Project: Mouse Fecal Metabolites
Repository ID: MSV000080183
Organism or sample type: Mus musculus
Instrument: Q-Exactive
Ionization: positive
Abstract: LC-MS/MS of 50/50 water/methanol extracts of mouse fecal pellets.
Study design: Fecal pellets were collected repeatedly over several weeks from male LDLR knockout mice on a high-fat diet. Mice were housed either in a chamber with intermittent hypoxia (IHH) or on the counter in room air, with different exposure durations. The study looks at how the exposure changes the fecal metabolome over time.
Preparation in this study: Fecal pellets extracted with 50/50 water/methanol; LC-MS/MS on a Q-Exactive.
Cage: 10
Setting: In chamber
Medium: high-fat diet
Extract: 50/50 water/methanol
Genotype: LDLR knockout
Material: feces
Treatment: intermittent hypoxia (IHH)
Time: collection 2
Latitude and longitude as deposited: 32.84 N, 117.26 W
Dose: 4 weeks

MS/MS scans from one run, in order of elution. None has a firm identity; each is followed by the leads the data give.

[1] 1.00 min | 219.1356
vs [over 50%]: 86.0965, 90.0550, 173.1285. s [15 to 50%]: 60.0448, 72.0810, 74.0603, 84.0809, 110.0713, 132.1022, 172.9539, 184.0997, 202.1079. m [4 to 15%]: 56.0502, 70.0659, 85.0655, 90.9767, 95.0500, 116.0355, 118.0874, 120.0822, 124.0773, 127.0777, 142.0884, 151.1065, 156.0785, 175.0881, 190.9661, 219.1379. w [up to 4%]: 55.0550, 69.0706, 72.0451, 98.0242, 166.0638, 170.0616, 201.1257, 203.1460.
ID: Precursor loses H2O + NH3 to 184.0997. Main product ions: 173.1285 C8H17N2O2+, 90.0550 C3H8NO2+, 86.0965 C5H12N+. [M+H]+ of C9H18N2O4; a weak lead is Serylleucine, CC(C)CC(NC(=O)C(N)CO)C(=O)O or something close to it. Estimated probability 0.61.
Ranked candidates for C9H18N2O4 [M+H]+: Serylleucine, CC(C)CC(NC(=O)C(N)CO)C(=O)O 0.19; Ser-Ile, CCC(C)C(NC(=O)C(N)CO)C(=O)O 0.19; something else 0.62

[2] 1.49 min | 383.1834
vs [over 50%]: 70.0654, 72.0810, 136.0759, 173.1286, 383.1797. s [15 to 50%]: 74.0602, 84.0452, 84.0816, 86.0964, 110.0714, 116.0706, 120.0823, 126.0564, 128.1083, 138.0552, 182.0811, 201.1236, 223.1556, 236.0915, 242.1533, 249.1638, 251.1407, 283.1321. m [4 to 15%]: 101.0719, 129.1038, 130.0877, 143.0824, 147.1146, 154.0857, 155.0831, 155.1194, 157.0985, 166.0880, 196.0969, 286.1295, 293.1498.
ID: Precursor loses C5H8O4 to 251.1407. By mass alone: 116.0706 C5H10NO2+, 101.0719 C4H9N2O+, 86.0964 C5H12N+, 84.0816 C5H10N+, 84.0452 C4H6NO+, 74.0602 C3H8NO+, 72.0810 C4H10N+, 70.0654 C4H8N+.

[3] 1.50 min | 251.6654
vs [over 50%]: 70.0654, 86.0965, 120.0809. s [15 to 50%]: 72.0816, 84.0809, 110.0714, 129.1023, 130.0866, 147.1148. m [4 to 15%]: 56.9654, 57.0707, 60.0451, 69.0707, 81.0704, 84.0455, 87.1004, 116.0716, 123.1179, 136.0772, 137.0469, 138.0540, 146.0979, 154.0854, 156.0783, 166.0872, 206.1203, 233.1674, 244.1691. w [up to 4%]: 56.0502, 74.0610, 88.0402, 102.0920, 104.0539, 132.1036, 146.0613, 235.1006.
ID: No annotation.

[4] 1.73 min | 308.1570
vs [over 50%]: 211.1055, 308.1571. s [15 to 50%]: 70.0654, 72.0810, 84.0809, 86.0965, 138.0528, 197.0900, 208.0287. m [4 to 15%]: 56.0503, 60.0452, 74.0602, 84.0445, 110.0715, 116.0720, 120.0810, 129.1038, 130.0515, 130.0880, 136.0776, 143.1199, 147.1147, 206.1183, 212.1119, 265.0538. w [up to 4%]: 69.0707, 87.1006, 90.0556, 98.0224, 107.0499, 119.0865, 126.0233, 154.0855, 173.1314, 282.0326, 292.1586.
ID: Likely formula C13H23N3O4 ([M+Na]+, ion C13H23N3NaO4+). Estimated probability 0.90.

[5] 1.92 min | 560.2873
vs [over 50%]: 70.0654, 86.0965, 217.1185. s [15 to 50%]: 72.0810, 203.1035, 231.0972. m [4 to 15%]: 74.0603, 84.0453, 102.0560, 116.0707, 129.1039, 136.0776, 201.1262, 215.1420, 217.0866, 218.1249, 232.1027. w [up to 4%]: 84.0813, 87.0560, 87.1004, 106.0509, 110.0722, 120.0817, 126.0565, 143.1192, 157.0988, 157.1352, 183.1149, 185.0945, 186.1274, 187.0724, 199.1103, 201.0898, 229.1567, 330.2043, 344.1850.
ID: By mass alone: 116.0707 C5H10NO2+, 102.0560 C4H8NO2+, 86.0965 C5H12N+, 84.0453 C4H6NO+, 74.0603 C3H8NO+, 72.0810 C4H10N+, 70.0654 C4H8N+.

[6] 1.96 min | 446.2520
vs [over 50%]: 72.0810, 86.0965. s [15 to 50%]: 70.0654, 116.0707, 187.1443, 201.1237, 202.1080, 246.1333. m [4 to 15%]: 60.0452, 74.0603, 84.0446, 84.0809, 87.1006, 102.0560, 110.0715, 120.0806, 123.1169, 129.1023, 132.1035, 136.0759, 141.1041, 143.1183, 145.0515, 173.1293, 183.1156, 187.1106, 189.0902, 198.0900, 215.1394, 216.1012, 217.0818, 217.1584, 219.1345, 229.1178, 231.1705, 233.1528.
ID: By mass alone: 143.1183 C7H15N2O+, 123.1169 C9H15+, 116.0707 C5H10NO2+, 86.0965 C5H12N+, 84.0809 C5H10N+, 74.0603 C3H8NO+, 72.0810 C4H10N+, 70.0654 C4H8N+.

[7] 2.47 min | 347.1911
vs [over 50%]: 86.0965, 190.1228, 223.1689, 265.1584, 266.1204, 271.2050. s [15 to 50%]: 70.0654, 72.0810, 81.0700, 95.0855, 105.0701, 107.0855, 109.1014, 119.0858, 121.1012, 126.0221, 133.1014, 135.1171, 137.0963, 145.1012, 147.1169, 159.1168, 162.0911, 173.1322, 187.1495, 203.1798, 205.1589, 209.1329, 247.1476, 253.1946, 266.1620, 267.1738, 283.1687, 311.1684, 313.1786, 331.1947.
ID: By mass alone: 145.1012 C11H13+, 135.1171 C10H15+, 133.1014 C10H13+, 107.0855 C8H11+, 95.0855 C7H11+, 86.0965 C5H12N+, 81.0700 C6H9+, 72.0810 C4H10N+.

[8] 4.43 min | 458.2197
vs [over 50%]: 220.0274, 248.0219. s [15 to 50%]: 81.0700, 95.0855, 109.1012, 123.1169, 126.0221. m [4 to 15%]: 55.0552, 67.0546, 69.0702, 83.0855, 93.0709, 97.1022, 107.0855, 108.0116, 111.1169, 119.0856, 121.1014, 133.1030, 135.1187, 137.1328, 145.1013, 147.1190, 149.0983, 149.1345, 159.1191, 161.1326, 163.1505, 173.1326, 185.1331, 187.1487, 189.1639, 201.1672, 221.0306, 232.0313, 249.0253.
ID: By mass alone: 137.1328 C10H17+, 123.1169 C9H15+, 121.1014 C9H13+, 109.1012 C8H13+, 107.0855 C8H11+, 95.0855 C7H11+, 81.0700 C6H9+, 69.0702 C5H9+.

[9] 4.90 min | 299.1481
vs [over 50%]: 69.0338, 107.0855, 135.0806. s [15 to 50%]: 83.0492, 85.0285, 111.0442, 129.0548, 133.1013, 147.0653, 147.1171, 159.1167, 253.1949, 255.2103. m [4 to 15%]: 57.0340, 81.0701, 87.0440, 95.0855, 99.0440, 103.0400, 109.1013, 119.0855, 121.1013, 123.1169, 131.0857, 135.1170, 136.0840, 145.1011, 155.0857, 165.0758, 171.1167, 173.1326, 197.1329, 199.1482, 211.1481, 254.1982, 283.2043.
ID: Likely formula C15H22O6 ([M+H]+, ion C15H23O6+). Estimated probability 0.88.
Ranked candidates for C15H22O6 [M+H]+: Cc1ccc(C2OC(CO)C(O)C(C(O)CO)O2)cc1C 0.11; something else 0.89

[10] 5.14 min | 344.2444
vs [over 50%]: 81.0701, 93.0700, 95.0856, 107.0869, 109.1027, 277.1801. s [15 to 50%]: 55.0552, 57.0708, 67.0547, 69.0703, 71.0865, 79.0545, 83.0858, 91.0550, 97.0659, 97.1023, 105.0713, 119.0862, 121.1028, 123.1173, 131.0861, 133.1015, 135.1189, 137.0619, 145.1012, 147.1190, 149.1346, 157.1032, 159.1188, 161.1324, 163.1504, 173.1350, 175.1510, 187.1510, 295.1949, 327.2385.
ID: Composition C18H34NO5+; not identified further. This scan alone may not settle the call. Estimated probability 0.93.

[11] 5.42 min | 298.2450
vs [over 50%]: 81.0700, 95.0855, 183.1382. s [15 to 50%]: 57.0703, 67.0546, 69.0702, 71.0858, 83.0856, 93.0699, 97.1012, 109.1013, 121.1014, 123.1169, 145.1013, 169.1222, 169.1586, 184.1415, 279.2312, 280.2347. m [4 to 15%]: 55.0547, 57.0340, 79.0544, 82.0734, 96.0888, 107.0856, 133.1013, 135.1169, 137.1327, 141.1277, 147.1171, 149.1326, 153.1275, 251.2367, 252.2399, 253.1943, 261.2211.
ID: Precursor loses H2O to 280.2347, CH2O2 to 252.2399. Best ion formula, uncertain: C18H33O3+. The selected precursor is its M+1 isotope peak. Estimated probability 0.63.
